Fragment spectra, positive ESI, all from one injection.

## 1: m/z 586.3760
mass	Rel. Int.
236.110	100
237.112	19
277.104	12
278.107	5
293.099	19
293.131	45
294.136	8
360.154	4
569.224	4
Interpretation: Tentative formulas, best first: C31H56NO7S+ (83% of fragment height). If right, neutral C31H55NO7S, [M+H]+. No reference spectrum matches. tR 540 s.

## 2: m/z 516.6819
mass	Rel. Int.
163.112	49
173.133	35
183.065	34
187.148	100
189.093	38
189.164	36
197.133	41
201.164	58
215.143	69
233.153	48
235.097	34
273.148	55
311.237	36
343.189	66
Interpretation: Small ions: 173.133 C13H17+. Formula: undetermined. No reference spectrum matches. tR 674 s.

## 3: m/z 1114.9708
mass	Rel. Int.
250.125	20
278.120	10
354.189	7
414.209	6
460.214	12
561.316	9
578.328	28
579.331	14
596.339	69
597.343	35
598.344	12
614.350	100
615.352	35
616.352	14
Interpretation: Peaks explained: 414.209 C27H28NO3+, 354.189 C18H28NO6+. Ion formula probably C73H128NO6+. Some main peaks are unassigned, so the spectrum may be mixed. tR 749 s.

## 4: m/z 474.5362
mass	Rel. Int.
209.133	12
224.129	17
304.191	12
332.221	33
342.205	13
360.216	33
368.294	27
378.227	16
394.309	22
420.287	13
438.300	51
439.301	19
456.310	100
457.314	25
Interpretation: Formula: undetermined. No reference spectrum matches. tR 646 s.

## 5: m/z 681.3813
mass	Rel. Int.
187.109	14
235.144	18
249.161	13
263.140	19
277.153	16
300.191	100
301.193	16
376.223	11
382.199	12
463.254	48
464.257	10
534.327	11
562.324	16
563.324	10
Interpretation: Fragments: 562.324 C28H44N5O7+, 300.191 C14H26N3O4+, 263.140 C14H19N2O3+, 249.161 C14H21N2O2+, 235.144 C13H19N2O2+, 187.109 C8H15N2O3+. Ion formula probably C32H53N6O10+. tR 246 s.

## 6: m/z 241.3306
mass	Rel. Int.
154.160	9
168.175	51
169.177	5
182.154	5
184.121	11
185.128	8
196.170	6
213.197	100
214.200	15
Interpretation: Formula: undetermined. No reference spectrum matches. tR 402 s.

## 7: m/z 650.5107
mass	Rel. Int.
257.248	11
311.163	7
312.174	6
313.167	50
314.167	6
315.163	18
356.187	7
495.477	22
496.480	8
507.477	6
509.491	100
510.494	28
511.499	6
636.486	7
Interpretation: Precursor loses C2H8NO4P to 509.491. Tentative formulas, best first: C35H73NO7P+ (96% of fragment height). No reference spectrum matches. tR 1004 s.

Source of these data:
Species: Sorangium cellulosum
MS platform: maXis 4G
Study design: Method development for SPL-MS2, a data acquisition approach for LC-MS2 of myxobacterial extracts, compared with standard auto-MS2. Two Sorangium cellulosum strains were grown in several media, and extracts pooled from three biological replicates were measured in technical triplicate, together with medium blanks.
Sample: extract: culture extract; medium: H medium; method: SPL-MS2; strain: So ceGT47
Study: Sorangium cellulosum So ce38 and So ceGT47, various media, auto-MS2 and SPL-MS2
